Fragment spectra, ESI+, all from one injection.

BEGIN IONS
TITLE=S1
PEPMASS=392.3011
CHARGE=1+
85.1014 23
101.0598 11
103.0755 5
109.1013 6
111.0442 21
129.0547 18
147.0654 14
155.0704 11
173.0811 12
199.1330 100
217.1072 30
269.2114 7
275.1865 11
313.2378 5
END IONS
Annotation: Likely formula C20H38O6 ([M+NH4]+, ion C20H42NO6+). (p = 0.85). Observed at 10.6 min.
Annotated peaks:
313.2378: C18H33O4+ loss of C2H9NO2
275.1865: C14H27O5+ loss of C6H15NO
199.1330: C11H19O3+ loss of C9H23NO3
173.0811: C8H13O4+
155.0704: C8H11O3+
147.0654: C6H11O4+
129.0547: C6H9O3+
111.0442: C6H7O2+
109.1013: C8H13+
103.0755: C5H11O2+
101.0598: C5H9O2+
85.1014: C6H13+

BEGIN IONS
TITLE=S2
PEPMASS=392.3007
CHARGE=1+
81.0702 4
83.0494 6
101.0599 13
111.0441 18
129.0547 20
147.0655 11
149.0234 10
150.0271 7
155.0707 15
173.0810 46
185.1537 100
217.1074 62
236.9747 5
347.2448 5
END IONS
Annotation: Tentative composition C20H42NO6+. This scan alone may not settle the call. (p = 0.81). Observed at 10.2 min.
Annotated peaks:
185.1537: C11H21O2+
173.0810: C8H13O4+
155.0707: C8H11O3+
147.0655: C6H11O4+
129.0547: C6H9O3+
111.0441: C6H7O2+
101.0599: C5H9O2+
83.0494: C5H7O+

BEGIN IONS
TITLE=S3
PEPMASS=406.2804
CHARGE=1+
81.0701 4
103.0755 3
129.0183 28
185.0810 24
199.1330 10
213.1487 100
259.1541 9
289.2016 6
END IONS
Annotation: [M+NH4]+ of C20H36O7; a weak lead is CCCCCCOC(=O)C(O)(CC(=O)OCCCC)CC(=O)OCCCC or something close to it. (p = 0.53). Observed at 10.6 min.
Structure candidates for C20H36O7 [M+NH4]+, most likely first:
CCCCCCOC(=O)C(O)(CC(=O)OCCCC)CC(=O)OCCCC: 0.18
CCCCCCOC(=O)CC(O)(CC(=O)OCCCC)C(=O)OCCCC (in silico): 0.04
other: 0.78
Annotated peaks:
289.2016: C15H29O5+ loss of C5H11NO2
259.1541: C13H23O5+ loss of C7H17NO2
213.1487: C12H21O3+ loss of C8H19NO4
199.1330: C11H19O3+
185.0810: C9H13O4+
129.0183: C5H5O4+

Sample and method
Mass spectrometer: Q Exactive
This injection: run type: blank
Project: Moorea2021 Diel PearlJam Recharge
MassIVE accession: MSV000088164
